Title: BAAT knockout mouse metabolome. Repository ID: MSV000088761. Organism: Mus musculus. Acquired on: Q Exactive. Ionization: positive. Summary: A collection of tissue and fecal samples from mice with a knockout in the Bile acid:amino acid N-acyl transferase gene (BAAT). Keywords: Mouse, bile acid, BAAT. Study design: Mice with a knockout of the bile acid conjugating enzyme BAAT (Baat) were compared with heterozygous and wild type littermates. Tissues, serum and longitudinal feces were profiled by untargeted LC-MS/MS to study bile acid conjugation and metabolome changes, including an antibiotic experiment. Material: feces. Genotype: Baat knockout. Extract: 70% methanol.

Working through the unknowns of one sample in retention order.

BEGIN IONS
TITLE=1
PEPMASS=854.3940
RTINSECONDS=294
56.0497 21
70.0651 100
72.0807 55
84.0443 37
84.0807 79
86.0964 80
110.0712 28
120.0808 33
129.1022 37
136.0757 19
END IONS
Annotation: Small ions: 86.0964 C5H12N+, 84.0807 C5H10N+, 70.0651 C4H8N+. Possible markers: 86.0964 (leucine or isoleucine immonium), 84.0807 (lysine or pipecolate immonium), 70.0651 (proline immonium).

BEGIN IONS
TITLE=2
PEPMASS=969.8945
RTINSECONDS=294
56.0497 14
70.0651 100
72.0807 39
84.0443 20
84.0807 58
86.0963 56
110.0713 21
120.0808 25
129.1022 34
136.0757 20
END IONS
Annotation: Small ions: 86.0963 C5H12N+, 84.0807 C5H10N+, 70.0651 C4H8N+. Possible markers: 86.0963 (leucine or isoleucine immonium), 84.0807 (lysine or pipecolate immonium), 70.0651 (proline immonium).

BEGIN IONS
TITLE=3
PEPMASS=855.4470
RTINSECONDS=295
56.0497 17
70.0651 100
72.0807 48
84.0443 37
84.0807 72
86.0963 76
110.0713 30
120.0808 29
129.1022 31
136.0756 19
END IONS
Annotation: Small ions: 86.0963 C5H12N+, 84.0807 C5H10N+, 70.0651 C4H8N+. Possible markers: 86.0963 (leucine or isoleucine immonium), 84.0807 (lysine or pipecolate immonium), 70.0651 (proline immonium).

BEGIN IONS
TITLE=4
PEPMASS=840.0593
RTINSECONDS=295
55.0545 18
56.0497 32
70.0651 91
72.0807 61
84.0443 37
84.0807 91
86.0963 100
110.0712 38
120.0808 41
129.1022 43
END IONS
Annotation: Small ions: 86.0963 C5H12N+, 84.0807 C5H10N+, 70.0651 C4H8N+. Possible markers: 86.0963 (leucine or isoleucine immonium), 84.0807 (lysine or pipecolate immonium), 70.0651 (proline immonium).

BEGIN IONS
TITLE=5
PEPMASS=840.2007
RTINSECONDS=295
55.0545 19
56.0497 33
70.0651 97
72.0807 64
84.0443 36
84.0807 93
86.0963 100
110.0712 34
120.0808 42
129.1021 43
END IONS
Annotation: Small ions: 86.0963 C5H12N+, 84.0807 C5H10N+, 70.0651 C4H8N+. Possible markers: 86.0963 (leucine or isoleucine immonium), 84.0807 (lysine or pipecolate immonium), 70.0651 (proline immonium).

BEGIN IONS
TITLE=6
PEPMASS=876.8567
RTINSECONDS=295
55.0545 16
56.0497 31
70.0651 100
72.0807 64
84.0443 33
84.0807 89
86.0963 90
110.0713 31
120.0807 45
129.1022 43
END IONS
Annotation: Small ions: 86.0963 C5H12N+, 84.0807 C5H10N+, 70.0651 C4H8N+. Possible markers: 86.0963 (leucine or isoleucine immonium), 84.0807 (lysine or pipecolate immonium), 70.0651 (proline immonium).

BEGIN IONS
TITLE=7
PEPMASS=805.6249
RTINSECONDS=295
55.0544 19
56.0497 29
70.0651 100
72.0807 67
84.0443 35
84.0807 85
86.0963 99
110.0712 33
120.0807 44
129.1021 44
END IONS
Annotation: Small ions: 86.0963 C5H12N+, 84.0807 C5H10N+, 70.0651 C4H8N+. Possible markers: 86.0963 (leucine or isoleucine immonium), 84.0807 (lysine or pipecolate immonium), 70.0651 (proline immonium).

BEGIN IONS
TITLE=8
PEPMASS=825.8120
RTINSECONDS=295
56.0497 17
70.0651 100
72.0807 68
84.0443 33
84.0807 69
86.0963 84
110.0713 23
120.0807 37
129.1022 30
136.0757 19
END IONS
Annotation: Small ions: 86.0963 C5H12N+, 84.0807 C5H10N+, 70.0651 C4H8N+. Possible markers: 86.0963 (leucine or isoleucine immonium), 84.0807 (lysine or pipecolate immonium), 70.0651 (proline immonium).

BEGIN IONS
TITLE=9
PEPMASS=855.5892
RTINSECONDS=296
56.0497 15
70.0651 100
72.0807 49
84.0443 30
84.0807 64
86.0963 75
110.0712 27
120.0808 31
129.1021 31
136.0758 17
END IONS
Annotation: Small ions: 86.0963 C5H12N+, 84.0807 C5H10N+, 70.0651 C4H8N+. Possible markers: 86.0963 (leucine or isoleucine immonium), 84.0807 (lysine or pipecolate immonium), 70.0651 (proline immonium).

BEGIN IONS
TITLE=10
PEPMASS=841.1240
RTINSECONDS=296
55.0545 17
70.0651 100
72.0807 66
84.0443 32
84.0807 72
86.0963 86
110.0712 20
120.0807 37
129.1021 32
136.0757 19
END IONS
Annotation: Small ions: 86.0963 C5H12N+, 84.0807 C5H10N+, 70.0651 C4H8N+. Possible markers: 86.0963 (leucine or isoleucine immonium), 84.0807 (lysine or pipecolate immonium), 70.0651 (proline immonium).

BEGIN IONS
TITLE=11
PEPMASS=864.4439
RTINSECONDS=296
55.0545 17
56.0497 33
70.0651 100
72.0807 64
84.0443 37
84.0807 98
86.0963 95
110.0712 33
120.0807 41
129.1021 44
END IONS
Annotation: Small ions: 86.0963 C5H12N+, 84.0807 C5H10N+, 70.0651 C4H8N+. Possible markers: 86.0963 (leucine or isoleucine immonium), 84.0807 (lysine or pipecolate immonium), 70.0651 (proline immonium).

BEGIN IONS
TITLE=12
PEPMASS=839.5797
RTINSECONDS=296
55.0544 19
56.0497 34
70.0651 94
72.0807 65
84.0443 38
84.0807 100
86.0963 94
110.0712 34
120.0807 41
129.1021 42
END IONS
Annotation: Small ions: 86.0963 C5H12N+, 84.0807 C5H10N+, 70.0651 C4H8N+. Possible markers: 86.0963 (leucine or isoleucine immonium), 84.0807 (lysine or pipecolate immonium), 70.0651 (proline immonium).

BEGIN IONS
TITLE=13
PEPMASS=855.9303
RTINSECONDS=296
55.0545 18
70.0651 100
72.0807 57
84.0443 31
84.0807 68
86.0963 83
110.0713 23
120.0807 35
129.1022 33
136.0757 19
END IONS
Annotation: Small ions: 86.0963 C5H12N+, 84.0807 C5H10N+, 70.0651 C4H8N+. Possible markers: 86.0963 (leucine or isoleucine immonium), 84.0807 (lysine or pipecolate immonium), 70.0651 (proline immonium).

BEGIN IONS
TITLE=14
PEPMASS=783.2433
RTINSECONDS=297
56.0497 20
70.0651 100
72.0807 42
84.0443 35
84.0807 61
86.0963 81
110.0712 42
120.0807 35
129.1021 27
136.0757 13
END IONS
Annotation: Small ions: 86.0963 C5H12N+, 84.0807 C5H10N+, 70.0651 C4H8N+. Possible markers: 86.0963 (leucine or isoleucine immonium), 84.0807 (lysine or pipecolate immonium), 70.0651 (proline immonium).

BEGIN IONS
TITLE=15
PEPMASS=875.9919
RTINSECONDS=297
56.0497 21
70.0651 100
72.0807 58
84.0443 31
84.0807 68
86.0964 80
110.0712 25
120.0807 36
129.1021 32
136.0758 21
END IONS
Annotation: Small ions: 86.0964 C5H12N+, 84.0807 C5H10N+, 70.0651 C4H8N+. Possible markers: 86.0964 (leucine or isoleucine immonium), 84.0807 (lysine or pipecolate immonium), 70.0651 (proline immonium).

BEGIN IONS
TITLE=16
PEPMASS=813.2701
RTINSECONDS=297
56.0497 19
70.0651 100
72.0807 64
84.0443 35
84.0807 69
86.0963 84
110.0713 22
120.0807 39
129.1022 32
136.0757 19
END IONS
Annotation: Small ions: 86.0963 C5H12N+, 84.0807 C5H10N+, 70.0651 C4H8N+. Possible markers: 86.0963 (leucine or isoleucine immonium), 84.0807 (lysine or pipecolate immonium), 70.0651 (proline immonium).

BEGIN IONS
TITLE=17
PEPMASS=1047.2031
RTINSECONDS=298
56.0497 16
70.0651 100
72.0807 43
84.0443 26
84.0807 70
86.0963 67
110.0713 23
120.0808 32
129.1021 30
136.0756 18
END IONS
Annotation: Small ions: 86.0963 C5H12N+, 84.0807 C5H10N+, 70.0651 C4H8N+. Possible markers: 86.0963 (leucine or isoleucine immonium), 84.0807 (lysine or pipecolate immonium), 70.0651 (proline immonium).

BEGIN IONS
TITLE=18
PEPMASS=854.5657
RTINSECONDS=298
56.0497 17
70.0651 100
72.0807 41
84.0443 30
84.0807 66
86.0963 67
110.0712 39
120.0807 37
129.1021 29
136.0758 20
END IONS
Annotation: Tentative composition C41H76N9O10+. A better scan would help confirm this.

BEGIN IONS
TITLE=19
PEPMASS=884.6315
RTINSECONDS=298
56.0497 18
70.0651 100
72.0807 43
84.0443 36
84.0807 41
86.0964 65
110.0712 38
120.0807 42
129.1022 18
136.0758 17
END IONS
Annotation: Small ions: 86.0964 C5H12N+, 72.0807 C4H10N+, 70.0651 C4H8N+. Possible markers: 86.0964 (leucine or isoleucine immonium), 70.0651 (proline immonium).

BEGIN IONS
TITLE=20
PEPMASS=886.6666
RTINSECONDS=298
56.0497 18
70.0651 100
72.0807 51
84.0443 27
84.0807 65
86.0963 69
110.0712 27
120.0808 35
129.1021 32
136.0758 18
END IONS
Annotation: Small ions: 86.0963 C5H12N+, 84.0807 C5H10N+, 70.0651 C4H8N+. Possible markers: 86.0963 (leucine or isoleucine immonium), 84.0807 (lysine or pipecolate immonium), 70.0651 (proline immonium).

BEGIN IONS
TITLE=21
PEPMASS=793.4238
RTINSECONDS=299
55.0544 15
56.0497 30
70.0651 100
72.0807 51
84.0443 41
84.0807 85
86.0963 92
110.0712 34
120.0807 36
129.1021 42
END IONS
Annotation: Small ions: 86.0963 C5H12N+, 84.0807 C5H10N+, 70.0651 C4H8N+. Possible markers: 86.0963 (leucine or isoleucine immonium), 84.0807 (lysine or pipecolate immonium), 70.0651 (proline immonium).

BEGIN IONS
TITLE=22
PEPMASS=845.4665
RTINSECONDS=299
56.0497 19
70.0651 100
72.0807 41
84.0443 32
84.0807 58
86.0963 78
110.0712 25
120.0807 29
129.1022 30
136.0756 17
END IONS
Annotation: Small ions: 86.0963 C5H12N+, 84.0807 C5H10N+, 70.0651 C4H8N+. Possible markers: 86.0963 (leucine or isoleucine immonium), 84.0807 (lysine or pipecolate immonium), 70.0651 (proline immonium).

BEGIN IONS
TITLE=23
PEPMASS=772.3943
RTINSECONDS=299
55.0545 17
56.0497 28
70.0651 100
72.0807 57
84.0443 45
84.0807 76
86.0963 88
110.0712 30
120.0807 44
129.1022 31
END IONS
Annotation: Small ions: 86.0963 C5H12N+, 84.0807 C5H10N+, 70.0651 C4H8N+. Possible markers: 86.0963 (leucine or isoleucine immonium), 84.0807 (lysine or pipecolate immonium), 70.0651 (proline immonium).

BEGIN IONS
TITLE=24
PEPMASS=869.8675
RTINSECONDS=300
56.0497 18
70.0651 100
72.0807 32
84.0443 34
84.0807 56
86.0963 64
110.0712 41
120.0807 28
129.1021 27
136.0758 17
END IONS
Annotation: Small ions: 86.0963 C5H12N+, 84.0807 C5H10N+, 70.0651 C4H8N+. Possible markers: 86.0963 (leucine or isoleucine immonium), 84.0807 (lysine or pipecolate immonium), 70.0651 (proline immonium).

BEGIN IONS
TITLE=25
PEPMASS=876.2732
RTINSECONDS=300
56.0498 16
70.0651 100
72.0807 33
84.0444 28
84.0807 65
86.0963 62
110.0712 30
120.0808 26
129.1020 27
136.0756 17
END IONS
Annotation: Small ions: 86.0963 C5H12N+, 84.0807 C5H10N+, 70.0651 C4H8N+. Possible markers: 86.0963 (leucine or isoleucine immonium), 84.0807 (lysine or pipecolate immonium), 70.0651 (proline immonium).

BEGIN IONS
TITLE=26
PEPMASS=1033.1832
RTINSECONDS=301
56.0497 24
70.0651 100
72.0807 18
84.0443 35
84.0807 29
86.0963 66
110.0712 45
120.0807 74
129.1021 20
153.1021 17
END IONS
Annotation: Small ions: 110.0712 C5H8N3+, 86.0963 C5H12N+, 70.0651 C4H8N+. Possible markers: 110.0712 (histidine immonium), 86.0963 (leucine or isoleucine immonium), 70.0651 (proline immonium).

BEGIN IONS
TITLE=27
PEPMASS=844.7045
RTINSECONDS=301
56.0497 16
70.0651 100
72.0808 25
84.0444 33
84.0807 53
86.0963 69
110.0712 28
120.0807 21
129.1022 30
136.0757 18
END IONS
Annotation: Small ions: 86.0963 C5H12N+, 84.0807 C5H10N+, 70.0651 C4H8N+. Possible markers: 86.0963 (leucine or isoleucine immonium), 84.0807 (lysine or pipecolate immonium), 70.0651 (proline immonium).

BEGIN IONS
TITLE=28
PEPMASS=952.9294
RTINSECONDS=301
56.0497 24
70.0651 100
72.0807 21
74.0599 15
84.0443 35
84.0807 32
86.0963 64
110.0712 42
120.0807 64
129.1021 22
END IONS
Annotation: Small ions: 110.0712 C5H8N3+, 86.0963 C5H12N+, 70.0651 C4H8N+. Possible markers: 110.0712 (histidine immonium), 86.0963 (leucine or isoleucine immonium), 70.0651 (proline immonium).

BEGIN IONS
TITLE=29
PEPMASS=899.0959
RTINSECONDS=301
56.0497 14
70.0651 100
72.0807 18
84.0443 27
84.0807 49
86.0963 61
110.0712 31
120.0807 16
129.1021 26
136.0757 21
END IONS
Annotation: Small ions: 86.0963 C5H12N+, 84.0807 C5H10N+, 70.0651 C4H8N+. Possible markers: 86.0963 (leucine or isoleucine immonium), 84.0807 (lysine or pipecolate immonium), 70.0651 (proline immonium).

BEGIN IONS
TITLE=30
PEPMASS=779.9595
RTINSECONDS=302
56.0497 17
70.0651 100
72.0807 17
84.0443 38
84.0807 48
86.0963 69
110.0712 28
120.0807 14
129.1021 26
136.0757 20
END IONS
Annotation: Small ions: 86.0963 C5H12N+, 84.0807 C5H10N+, 70.0651 C4H8N+. Possible markers: 86.0963 (leucine or isoleucine immonium), 84.0807 (lysine or pipecolate immonium), 70.0651 (proline immonium).

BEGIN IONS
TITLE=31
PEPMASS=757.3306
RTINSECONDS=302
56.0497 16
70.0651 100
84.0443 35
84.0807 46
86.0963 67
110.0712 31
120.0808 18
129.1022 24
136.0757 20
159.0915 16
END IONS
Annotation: Small ions: 86.0963 C5H12N+, 84.0807 C5H10N+, 70.0651 C4H8N+. Possible markers: 86.0963 (leucine or isoleucine immonium), 84.0807 (lysine or pipecolate immonium), 70.0651 (proline immonium).

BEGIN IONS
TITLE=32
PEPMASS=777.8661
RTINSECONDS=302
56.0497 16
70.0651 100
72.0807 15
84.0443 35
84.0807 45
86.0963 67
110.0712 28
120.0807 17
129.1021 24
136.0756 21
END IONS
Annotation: Small ions: 86.0963 C5H12N+, 84.0807 C5H10N+, 70.0651 C4H8N+. Possible markers: 86.0963 (leucine or isoleucine immonium), 84.0807 (lysine or pipecolate immonium), 70.0651 (proline immonium).

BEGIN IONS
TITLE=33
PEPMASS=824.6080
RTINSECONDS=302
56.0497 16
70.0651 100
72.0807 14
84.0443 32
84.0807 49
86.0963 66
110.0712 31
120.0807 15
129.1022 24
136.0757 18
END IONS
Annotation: Small ions: 86.0963 C5H12N+, 84.0807 C5H10N+, 70.0651 C4H8N+. Possible markers: 86.0963 (leucine or isoleucine immonium), 84.0807 (lysine or pipecolate immonium), 70.0651 (proline immonium).

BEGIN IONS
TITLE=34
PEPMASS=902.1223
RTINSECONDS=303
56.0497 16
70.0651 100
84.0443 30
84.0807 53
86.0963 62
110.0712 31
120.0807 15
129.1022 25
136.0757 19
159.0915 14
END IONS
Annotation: Small ions: 86.0963 C5H12N+, 84.0807 C5H10N+, 70.0651 C4H8N+. Possible markers: 86.0963 (leucine or isoleucine immonium), 84.0807 (lysine or pipecolate immonium), 70.0651 (proline immonium).
